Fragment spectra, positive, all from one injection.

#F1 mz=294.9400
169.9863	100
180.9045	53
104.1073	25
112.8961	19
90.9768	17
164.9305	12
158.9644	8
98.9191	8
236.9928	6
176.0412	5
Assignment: Reads as inorganic or metal-containing ion. (p = 0.80). It comes off at 15 s.

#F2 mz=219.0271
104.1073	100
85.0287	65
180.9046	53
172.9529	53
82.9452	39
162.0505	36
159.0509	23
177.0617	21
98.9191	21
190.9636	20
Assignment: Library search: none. No formula scored well. Fragments with one fitting formula: 85.0287 C4H5O2+. It comes off at 18 s.

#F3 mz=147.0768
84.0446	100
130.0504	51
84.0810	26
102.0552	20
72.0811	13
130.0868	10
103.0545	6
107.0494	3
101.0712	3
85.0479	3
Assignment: Likely Glutamine, NC(=O)CCC(N)C(=O)O (C5H10N2O3, [M+H]+). Likely class: Carboxylic acids and derivatives. (p = 0.88). It comes off at 32 s.
Candidates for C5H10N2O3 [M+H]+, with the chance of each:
  Glutamine, NC(=O)CCC(N)C(=O)O 0.88
  other 0.12
Peak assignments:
  m/z 72.0811 C4H10N+ (CHNO3 lost)
  m/z 84.0446 C4H6NO+ (CH5NO2 lost)
  m/z 102.0552 C4H8NO2+ (CH3NO lost)
  m/z 130.0504 C5H8NO3+ (NH3 lost)

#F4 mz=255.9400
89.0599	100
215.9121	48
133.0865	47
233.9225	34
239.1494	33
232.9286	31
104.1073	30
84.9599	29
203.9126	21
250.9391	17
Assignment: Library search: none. No formula scored well. It comes off at 53 s.

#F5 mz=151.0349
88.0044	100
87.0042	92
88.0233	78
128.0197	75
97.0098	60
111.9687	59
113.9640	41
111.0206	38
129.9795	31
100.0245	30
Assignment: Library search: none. No formula scored well. It comes off at 56 s.

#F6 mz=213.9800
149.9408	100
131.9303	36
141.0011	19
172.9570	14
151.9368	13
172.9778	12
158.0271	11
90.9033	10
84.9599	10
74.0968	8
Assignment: Reads as inorganic or metal-containing ion. (p = 0.80). It comes off at 141 s.

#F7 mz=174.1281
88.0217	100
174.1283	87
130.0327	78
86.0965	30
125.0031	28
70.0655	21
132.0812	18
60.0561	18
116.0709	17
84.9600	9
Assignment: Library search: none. No formula scored well. Losses from the precursor: C3H6 to 132.0812. Fragments with one fitting formula: 132.0812 C9H10N+, 70.0655 C4H8N+. It comes off at 199 s.

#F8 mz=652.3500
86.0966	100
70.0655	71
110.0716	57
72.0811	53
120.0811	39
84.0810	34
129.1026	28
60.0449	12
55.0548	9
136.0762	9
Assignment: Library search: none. No formula scored well. Fragments with one fitting formula: 136.0762 C8H10NO+, 129.1026 C6H13N2O+, 120.0811 C8H10N+, 110.0716 C5H8N3+, 86.0966 C5H12N+, 84.0810 C5H10N+, 72.0811 C4H10N+, 70.0655 C4H8N+, 60.0449 C2H6NO+, 55.0548 C4H7+. It comes off at 219 s.

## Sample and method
Organism: Mus musculus
Mass spectrometer: Q Exactive
Study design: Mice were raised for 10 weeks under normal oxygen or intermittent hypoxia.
Material: aorta
Study: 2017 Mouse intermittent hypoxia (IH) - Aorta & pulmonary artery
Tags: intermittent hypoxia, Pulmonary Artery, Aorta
